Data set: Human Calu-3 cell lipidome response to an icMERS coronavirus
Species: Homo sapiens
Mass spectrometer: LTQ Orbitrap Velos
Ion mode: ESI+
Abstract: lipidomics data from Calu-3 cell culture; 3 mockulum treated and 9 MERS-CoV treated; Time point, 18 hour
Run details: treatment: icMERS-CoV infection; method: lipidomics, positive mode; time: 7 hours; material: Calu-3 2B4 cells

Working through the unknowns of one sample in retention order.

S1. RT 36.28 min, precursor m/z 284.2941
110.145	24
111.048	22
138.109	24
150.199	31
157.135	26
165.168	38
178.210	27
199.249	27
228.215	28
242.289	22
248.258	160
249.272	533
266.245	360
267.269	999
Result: Tentative composition C18H38NO+. This scan alone may not settle the call. Some main peaks are unassigned, so the spectrum may be mixed.

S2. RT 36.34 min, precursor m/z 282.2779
95.085	70	C7H11+
97.101	120	C7H13+
109.101	69	C8H13+
111.117	88	C8H15+
114.091	102	C6H12NO+
121.101	71	C9H13+
128.107	87	C7H14NO+
135.117	108	C10H15+
142.123	65	C8H16NO+
149.132	98	C11H17+
163.148	65
247.242	355	C18H31+ (H2O + NH3 lost)
265.252	310	C18H33O+ (NH3 lost)
282.279	999	C18H36NO+ precursor
Result: Tentatively the lipid FA 18:1 amide (C18H35NO, [M+H]+).

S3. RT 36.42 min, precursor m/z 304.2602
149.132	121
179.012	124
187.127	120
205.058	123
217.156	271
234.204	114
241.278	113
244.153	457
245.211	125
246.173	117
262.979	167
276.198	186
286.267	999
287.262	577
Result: Tentative composition C18H35NNaO+. Another ion of the same compound would help confirm this. Some main peaks are unassigned, so the spectrum may be mixed.

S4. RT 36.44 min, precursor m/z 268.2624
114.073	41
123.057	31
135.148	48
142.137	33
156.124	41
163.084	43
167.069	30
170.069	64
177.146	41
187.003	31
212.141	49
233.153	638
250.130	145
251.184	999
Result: Ion formula C17H34NO+; adduct and structure open. This scan alone may not settle the call. Some main peaks are unassigned, so the spectrum may be mixed.

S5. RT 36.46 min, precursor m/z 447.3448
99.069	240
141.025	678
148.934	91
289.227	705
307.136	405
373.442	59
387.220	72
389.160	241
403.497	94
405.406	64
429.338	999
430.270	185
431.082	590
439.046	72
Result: Ion formula C28H47O4+; adduct and structure open. Some main peaks are unassigned, so the spectrum may be mixed.

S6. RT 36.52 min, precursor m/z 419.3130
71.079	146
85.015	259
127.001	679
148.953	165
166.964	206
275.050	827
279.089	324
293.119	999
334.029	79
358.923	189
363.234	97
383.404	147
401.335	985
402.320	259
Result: Tentative composition C26H43O4+. This scan alone may not settle the call. Some main peaks are unassigned, so the spectrum may be mixed.

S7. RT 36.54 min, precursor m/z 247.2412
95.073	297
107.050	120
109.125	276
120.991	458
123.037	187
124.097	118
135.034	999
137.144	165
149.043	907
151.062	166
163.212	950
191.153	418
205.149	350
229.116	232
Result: Tentative composition C18H31+. This scan alone may not settle the call. Some main peaks are unassigned, so the spectrum may be mixed.

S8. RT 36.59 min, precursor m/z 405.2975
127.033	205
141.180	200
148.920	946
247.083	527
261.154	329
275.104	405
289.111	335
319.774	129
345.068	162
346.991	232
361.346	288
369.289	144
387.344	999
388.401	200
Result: Tentative composition C25H41O4+. This scan alone may not settle the call. Some main peaks are unassigned, so the spectrum may be mixed.

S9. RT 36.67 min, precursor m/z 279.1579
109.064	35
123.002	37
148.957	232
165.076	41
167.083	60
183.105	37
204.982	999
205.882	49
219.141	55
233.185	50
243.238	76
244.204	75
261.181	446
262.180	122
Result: Ion formula C16H23O4+; adduct and structure open. This scan alone may not settle the call. Some main peaks are unassigned, so the spectrum may be mixed.

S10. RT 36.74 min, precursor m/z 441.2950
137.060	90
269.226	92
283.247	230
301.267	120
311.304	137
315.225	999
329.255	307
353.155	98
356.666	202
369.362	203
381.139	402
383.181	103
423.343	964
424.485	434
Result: Tentative composition C26H42NaO4+. This scan alone may not settle the call.

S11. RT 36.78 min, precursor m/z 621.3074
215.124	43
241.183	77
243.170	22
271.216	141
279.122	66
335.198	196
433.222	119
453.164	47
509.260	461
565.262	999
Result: Ion formula C33H51O7P2+; adduct and structure open. This scan alone may not settle the call.

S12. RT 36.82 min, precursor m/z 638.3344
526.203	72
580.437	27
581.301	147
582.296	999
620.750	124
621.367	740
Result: Tentative composition C33H54NO7P2+. Another ion of the same compound would help confirm this. Some main peaks are unassigned, so the spectrum may be mixed.

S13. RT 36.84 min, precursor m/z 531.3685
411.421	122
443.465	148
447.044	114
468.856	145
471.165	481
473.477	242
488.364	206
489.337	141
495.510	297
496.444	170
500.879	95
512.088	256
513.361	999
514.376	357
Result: Mass differences fit H2O to 513.361, HNCO to 488.364. No confident formula. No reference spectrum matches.

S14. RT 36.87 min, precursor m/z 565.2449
159.080	91	C11H11O+
213.164	68	C16H21+
215.143	280	C15H19O+
223.052	612	C11H12O3P+
241.062	71	C11H14O4P+
271.206	360	C19H27O+
279.114	568	C15H20O3P+
297.125	77	C15H22O4P+
335.177	199	C19H28O3P+
377.091	83	C15H23O7P2+
397.059	114	C17H19O7P2+
453.122	579	C21H27O7P2+
509.184	999	C25H35O7P2+ (C4H8 lost)
565.247	275	C29H43O7P2+ precursor
Result: Tentative composition C29H43O7P2+.

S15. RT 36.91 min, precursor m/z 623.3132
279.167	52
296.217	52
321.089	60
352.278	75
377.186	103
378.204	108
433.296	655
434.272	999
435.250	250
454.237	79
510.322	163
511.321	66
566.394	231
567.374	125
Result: Tentative composition C33H51O7P2+. What was isolated is the M+2 isotope of that ion.

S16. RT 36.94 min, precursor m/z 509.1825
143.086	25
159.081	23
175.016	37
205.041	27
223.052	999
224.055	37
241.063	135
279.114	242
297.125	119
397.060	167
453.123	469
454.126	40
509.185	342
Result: Reads as metal adduct ion.

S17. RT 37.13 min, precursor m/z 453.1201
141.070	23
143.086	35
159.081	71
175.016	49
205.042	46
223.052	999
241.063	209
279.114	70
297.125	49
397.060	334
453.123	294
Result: Mass differences fit C4H8 to 397.060. Formula candidates: C21H27O7P2+, score 0.35. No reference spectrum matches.

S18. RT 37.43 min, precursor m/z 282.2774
95.085	80	C7H11+
97.101	132	C7H13+
109.101	64	C8H13+
111.117	94	C8H15+
114.091	103	C6H12NO+
121.101	65	C9H13+
128.107	84	C7H14NO+
135.117	113	C10H15+
142.123	62	C8H16NO+
149.132	108	C11H17+
163.148	72
247.242	354	C18H31+ (H2O + NH3 lost)
265.252	315	C18H33O+ (NH3 lost)
282.279	999	C18H36NO+ precursor
Result: Tentatively the lipid FA 18:1 amide (C18H35NO, [M+H]+).

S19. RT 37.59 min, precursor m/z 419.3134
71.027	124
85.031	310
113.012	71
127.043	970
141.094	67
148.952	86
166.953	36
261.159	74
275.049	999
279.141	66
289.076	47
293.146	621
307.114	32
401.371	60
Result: Ion formula C26H43O4+; adduct and structure open. This scan alone may not settle the call. Some main peaks are unassigned, so the spectrum may be mixed.

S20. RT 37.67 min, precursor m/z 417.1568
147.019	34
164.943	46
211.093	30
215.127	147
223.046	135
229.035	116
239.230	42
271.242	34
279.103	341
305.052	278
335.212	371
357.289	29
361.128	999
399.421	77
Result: Tentative composition C19H31O6P2+. This scan alone may not settle the call. Some main peaks are unassigned, so the spectrum may be mixed.

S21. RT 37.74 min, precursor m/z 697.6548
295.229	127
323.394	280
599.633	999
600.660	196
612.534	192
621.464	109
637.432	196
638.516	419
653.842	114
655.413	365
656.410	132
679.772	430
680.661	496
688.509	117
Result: Tentative composition C44H86N2NaO2+. Another ion of the same compound would help confirm this.

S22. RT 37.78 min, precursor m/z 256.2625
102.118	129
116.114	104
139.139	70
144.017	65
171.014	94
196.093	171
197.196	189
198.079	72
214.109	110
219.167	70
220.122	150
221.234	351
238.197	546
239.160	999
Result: Tentative composition C16H34NO+. Some main peaks are unassigned, so the spectrum may be mixed.

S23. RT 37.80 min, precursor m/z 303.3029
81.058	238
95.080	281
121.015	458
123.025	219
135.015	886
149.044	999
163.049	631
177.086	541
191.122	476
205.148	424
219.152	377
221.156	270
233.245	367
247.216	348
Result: Ion formula C22H39+; adduct and structure open. This scan alone may not settle the call. Some main peaks are unassigned, so the spectrum may be mixed.

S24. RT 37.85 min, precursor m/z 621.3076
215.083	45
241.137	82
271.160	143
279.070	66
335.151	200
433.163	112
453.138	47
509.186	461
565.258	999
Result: Ion formula C33H51O7P2+; adduct and structure open. This scan alone may not settle the call.

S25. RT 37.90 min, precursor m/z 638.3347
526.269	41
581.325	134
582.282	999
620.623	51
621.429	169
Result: Tentative composition C33H54NO7P2+. Another ion of the same compound would help confirm this.

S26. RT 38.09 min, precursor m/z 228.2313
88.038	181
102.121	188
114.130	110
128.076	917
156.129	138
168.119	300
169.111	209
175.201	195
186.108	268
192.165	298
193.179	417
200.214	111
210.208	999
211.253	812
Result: Tentative composition C14H30NO+. This scan alone may not settle the call. Some main peaks are unassigned, so the spectrum may be mixed.

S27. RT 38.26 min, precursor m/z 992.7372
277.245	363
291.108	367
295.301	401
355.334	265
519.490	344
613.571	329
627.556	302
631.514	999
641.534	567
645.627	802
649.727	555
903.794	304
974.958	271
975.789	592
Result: Tentative composition C57H102NO12+. This scan alone may not settle the call.

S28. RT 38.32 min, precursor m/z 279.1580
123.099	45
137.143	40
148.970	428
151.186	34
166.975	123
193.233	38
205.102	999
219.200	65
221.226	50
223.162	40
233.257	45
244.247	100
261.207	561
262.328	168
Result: Ion formula C16H23O4+; adduct and structure open. This scan alone may not settle the call. Some main peaks are unassigned, so the spectrum may be mixed.

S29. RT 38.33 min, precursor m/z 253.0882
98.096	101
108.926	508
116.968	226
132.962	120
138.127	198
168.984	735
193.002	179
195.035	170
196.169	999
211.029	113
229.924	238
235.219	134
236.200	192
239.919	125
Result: No confident formula. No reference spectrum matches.
